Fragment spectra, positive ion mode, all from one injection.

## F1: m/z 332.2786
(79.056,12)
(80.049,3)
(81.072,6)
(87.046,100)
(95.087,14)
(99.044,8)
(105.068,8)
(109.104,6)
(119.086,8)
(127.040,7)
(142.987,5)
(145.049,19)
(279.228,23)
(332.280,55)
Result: Ion formula probably C18H38NO4+. This ion alone may not settle the call. Some main peaks are unassigned, so the spectrum may be mixed. RT = 6.1 min

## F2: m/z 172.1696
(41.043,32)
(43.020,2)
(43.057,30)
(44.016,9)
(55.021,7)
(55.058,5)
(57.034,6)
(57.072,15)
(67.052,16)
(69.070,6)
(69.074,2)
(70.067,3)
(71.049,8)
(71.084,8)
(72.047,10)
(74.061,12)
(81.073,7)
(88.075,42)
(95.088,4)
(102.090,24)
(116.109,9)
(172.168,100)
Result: By mass alone: 88.075 C4H10NO+, 74.061 C3H8NO+, 69.070 C5H9+, 57.034 C3H5O+. Formula: undetermined. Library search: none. RT = 6.1 min

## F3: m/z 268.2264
(43.058,21)
(55.056,35) C4H7+
(67.056,65)
(69.070,34) C5H9+ (loss of C11H21NO2)
(71.088,27)
(79.056,55) C6H7+ (loss of C10H23NO2)
(81.072,100)
(83.087,35) C6H11+ (loss of C10H19NO2)
(89.060,20)
(91.054,37) C7H7+ (loss of C9H23NO2)
(93.072,74)
(95.086,100) C7H11+ (loss of C9H19NO2)
(105.070,22) C8H9+ (loss of C8H21NO2)
(107.086,31) C8H11+ (loss of C8H19NO2)
(109.101,51) C8H13+ (loss of C8H17NO2)
(121.102,63) C9H13+ (loss of C7H17NO2)
(131.084,44)
(133.103,69) C10H13+ (loss of C6H17NO2)
(149.131,21)
(233.189,33) C16H25O+ (loss of H2O + NH3)
(251.201,61) C16H27O2+ (loss of NH3)
(251.213,20)
Result: Composition C16H30NO2+; not identified further. RT = 6.1 min

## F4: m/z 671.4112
(185.167,10)
(195.110,20) C5H15N4O4+
(195.121,8)
(209.119,5) C12H17O3+
(213.170,5) C10H21N4O+
(294.182,71) C15H24N3O3+
(322.217,9) C22H28NO+
(362.263,9) C17H36N3O5+
(393.248,12)
(407.238,13)
(407.260,49)
(407.277,16)
(478.347,8)
(506.334,83)
(506.367,16)
(625.404,12) C34H53N6O5+ (loss of CH2O2)
(625.452,9)
(653.377,31)
(653.403,100) C35H53N6O6+ (loss of H2O)
(653.448,14)
(654.409,9)
(671.406,16)
Result: Ion formula probably C35H55N6O7+. A better scan would help confirm this. RT = 6.1 min

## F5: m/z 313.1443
(69.070,15) C5H9+
(77.042,15)
(79.058,23)
(81.072,55)
(83.088,12)
(91.055,100) C7H7+
(95.086,55) C7H11+
(105.072,38)
(107.050,86) C7H7O+
(115.054,35) C9H7+ (loss of C10H14O4)
(121.065,55) C8H9O+ (loss of C11H12O3)
(121.109,29)
(131.087,15) C10H11+ (loss of C9H10O4)
(133.062,48)
(145.065,61) C10H9O+ (loss of C9H12O3)
(147.082,16) C10H11O+ (loss of C9H10O3)
(163.082,11)
(165.129,17) C11H17O+ (loss of C8H4O3)
(189.092,42) C12H13O2+ (loss of C7H8O2)
(221.093,20)
(231.211,60)
(250.229,28)
Result: C19H21O4+; most likely C19H20O4 as [M+H]+. No structure assigned. RT = 6.2 min

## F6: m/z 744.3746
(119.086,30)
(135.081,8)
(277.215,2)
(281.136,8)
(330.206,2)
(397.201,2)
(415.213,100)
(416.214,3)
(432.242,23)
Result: By mass alone: 119.086 C9H11+. Tentative formulas, best first: C43H54NO10+ 0.11. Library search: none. RT = 6.1 min

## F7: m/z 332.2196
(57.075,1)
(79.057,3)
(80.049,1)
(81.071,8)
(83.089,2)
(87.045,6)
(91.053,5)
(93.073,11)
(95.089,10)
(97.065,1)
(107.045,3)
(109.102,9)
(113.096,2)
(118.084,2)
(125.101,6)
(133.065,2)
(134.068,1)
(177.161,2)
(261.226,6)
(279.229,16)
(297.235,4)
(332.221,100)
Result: Composition C18H31NNaO3+; not identified further. This ion alone may not settle the call. RT = 6.1 min

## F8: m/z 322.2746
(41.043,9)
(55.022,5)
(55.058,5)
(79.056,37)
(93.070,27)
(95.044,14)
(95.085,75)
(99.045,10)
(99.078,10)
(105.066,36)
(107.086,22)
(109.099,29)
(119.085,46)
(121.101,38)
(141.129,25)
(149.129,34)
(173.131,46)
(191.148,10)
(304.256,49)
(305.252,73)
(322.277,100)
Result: Composition C20H36NO2+; not identified further. RT = 6.1 min

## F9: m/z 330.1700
(79.056,20)
(91.055,56) C7H7+
(95.087,15) C7H11+
(105.070,100) C8H9+
(107.050,75) C7H7O+
(115.053,14) C9H7+
(119.088,12)
(121.029,12) C7H5O2+
(121.066,26) C8H9O+
(131.050,20) C9H7O+ (loss of C10H17NO3)
(133.066,98) C9H9O+ (loss of C10H15NO3)
(133.098,11)
(145.069,33)
(147.081,26) C10H11O+ (loss of C9H13NO3)
(159.080,19) C11H11O+ (loss of C8H13NO3)
(163.076,93) C10H11O2+ (loss of C9H13NO2)
(171.077,16)
(177.087,27)
(189.092,30) C12H13O2+ (loss of C7H11NO2)
(237.091,15) C16H13O2+ (loss of C3H11NO2)
(277.219,20)
(330.169,28) precursor
Result: Tentatively c1cc(OCC2CO2)ccc1Cc1ccc(OCC2CO2)cc1 or a related isomer (C19H20O4, [M+NH4]+). Likely class: Benzene and substituted derivatives. RT = 6.1 min.
Candidates for C19H20O4 [M+NH4]+, with the chance of each: 30% c1cc(OCC2CO2)ccc1Cc1ccc(OCC2CO2)cc1; 12% c1ccc(OCC2CO2)c(Cc2ccccc2OCC2CO2)c1; 7% c1ccc(OCC2CO2)c(Cc2ccc(OCC3CO3)cc2)c1; 51% none of these

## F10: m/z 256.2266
(55.055,20) C4H7+
(55.060,33)
(57.039,14)
(67.055,74) C5H7+ (loss of C10H23NO2)
(69.070,24) C5H9+ (loss of C10H21NO2)
(77.039,23) C6H5+ (loss of C9H25NO2)
(79.055,30) C6H7+ (loss of C9H23NO2)
(81.069,100) C6H9+ (loss of C9H21NO2)
(83.087,20) C6H11+ (loss of C9H19NO2)
(91.054,13) C7H7+ (loss of C8H23NO2)
(93.069,24) C7H9+ (loss of C8H21NO2)
(95.084,80) C7H11+ (loss of C8H19NO2)
(105.071,23) C8H9+ (loss of C7H21NO2)
(107.083,14)
(109.100,51)
(121.099,29)
(123.120,25)
(135.121,21)
(137.097,23) C9H13O+ (loss of C6H17NO)
(161.135,34)
(203.170,32)
(210.120,78)
Result: Ion formula probably C15H30NO2+. RT = 6.1 min

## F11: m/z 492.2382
(105.070,13) C8H9+
(107.049,31) C7H7O+
(121.065,8) C8H9O+
(131.087,5) C10H11+
(133.064,23) C9H9O+
(145.066,22) C10H9O+
(147.080,7) C10H11O+
(159.082,11)
(163.076,80) C10H11O2+
(171.081,9) C12H11O+
(189.092,18) C12H13O2+
(207.103,9) C12H15O3+
(237.092,6) C16H13O2+
(249.086,6)
(265.123,7) C18H17O2+
(267.099,7)
(277.116,5)
(295.130,7)
(325.146,25) C20H21O4+ (loss of C9H13NO2)
(351.170,7)
(457.212,9)
(492.237,100) precursor
Result: C29H34NO6+; most likely C29H30O6 as [M+NH4]+. No structure assigned. RT = 6.2 min.
Candidates for C29H30O6 [M+NH4]+, with the chance of each: 9% c1ccc(OCC2CO2)c(Cc2cccc(Cc3ccccc3OCC3CO3)c2OCC2CO2)c1; 6% CC(c1ccc(OCC2CO2)cc1)(c1ccc(OCC2CO2)cc1)c1ccc(OCC2CO2)cc1; 4% c1cc(OCC2CO2)ccc1Cc1ccc(Cc2ccc(OCC3CO3)cc2)c(OCC2CO2)c1; 81% none of these

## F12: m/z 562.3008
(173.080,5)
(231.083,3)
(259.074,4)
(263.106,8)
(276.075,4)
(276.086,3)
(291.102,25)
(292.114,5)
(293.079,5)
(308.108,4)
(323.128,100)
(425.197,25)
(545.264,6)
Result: Ion formula probably C30H44NO9+. Some main peaks are unassigned, so the spectrum may be mixed. RT = 6.1 min

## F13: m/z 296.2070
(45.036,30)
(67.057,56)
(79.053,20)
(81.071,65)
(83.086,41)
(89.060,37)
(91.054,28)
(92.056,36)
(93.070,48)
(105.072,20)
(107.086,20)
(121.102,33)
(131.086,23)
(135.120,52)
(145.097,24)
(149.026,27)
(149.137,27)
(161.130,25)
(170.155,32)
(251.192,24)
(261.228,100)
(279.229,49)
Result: By mass alone: 170.155 C10H20NO+, 121.102 C9H13+, 107.086 C8H11+, 93.070 C7H9+, 91.054 C7H7+, 89.060 C4H9O2+, 83.086 C6H11+, 81.071 C6H9+. Often a marker: 91.054 (benzyl or tropylium), 89.060 (polyethylene glycol unit); isomers are possible. Formula: undetermined. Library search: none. RT = 6.2 min

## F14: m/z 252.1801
(53.039,13) C4H5+ (loss of C7H21NO5)
(55.057,16)
(65.039,4)
(67.059,27)
(69.071,4)
(73.030,100) C3H5O2+ (loss of C8H21NO3)
(81.071,20) C6H9+ (loss of C5H17NO5)
(83.089,4)
(89.061,78) C4H9O2+ (loss of C7H17NO3)
(95.085,13) C7H11+ (loss of C4H15NO5)
(101.062,9)
(101.100,31)
(122.065,19)
(133.089,15)
Result: Ion formula probably C11H26NO5+. RT = 6.2 min

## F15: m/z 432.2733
(60.085,7)
(69.036,3)
(83.052,3)
(91.054,16) C7H7+
(104.064,5)
(107.085,15) C8H11+
(117.072,6)
(119.086,100) C9H11+
(129.057,4)
(133.062,2)
(135.081,41) C9H11O+
(145.097,5)
(281.140,11) C15H21O5+ (loss of C10H17N)
(298.152,6)
(415.209,36)
Result: Ion formula probably C25H38NO5+. This ion alone may not settle the call. RT = 6.1 min

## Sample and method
Source given for the study: unidentified soil organisms
Mass spectrometer: TripleTOF 5600
Study design: Untargeted metabolomics of soil samples was used to study how soil metabolites change under different nitrogen deposition conditions.
Material: soil
Method: positive mode, TripleTOF 5600
Dataset: Nitrogen deposition soil samples
Keywords: untargeted soil metabolomics
